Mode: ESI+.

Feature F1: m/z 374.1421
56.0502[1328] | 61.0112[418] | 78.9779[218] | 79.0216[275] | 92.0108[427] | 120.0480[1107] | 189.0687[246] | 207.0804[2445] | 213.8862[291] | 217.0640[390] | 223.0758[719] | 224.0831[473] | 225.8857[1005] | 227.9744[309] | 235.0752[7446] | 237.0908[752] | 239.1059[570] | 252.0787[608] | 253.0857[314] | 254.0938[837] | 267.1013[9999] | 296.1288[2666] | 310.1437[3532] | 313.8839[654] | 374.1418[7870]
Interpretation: Tentatively N-Deacetylthiocolchicine, COc1cc2c(c(OC)c1OC)-c1ccc(SC)c(=O)cc1C(N)CC2 (C20H23NO4S, [M+H]+). (p = 0.63). Retention 0.8 min.
Peaks: m/z 374.1418 precursor | m/z 310.1437 C19H20NO3+ (CH4OS lost) | m/z 296.1288 C18H18NO3+ (C2H6OS lost) | m/z 267.1013 C17H15O3+ | m/z 239.1059 C16H15O2+ | m/z 237.0908 C16H13O2+ | m/z 235.0752 C16H11O2+ | m/z 223.0758 C15H11O2+ | m/z 207.0804 C15H11O+ | m/z 120.0480 C4H10NOS+ | m/z 61.0112 C2H5S+ | m/z 56.0502 C3H6N+
Candidates for C20H23NO4S [M+H]+, with the chance of each: N-Deacetylthiocolchicine, COc1cc2c(c(OC)c1OC)-c1ccc(SC)c(=O)cc1C(N)CC2, p=63% | other, p=37%

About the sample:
Instrument: LTQ Orbitrap
Preparation in this study: Pure compounds analysed on an LTQ Orbitrap in positive ionisation mode.
Run type: standard
Method: LTQ Orbitrap, positive mode
Material: pure plant-derived natural compound
Dataset: MSMS-Chooser-[PF021361-STds]
Repository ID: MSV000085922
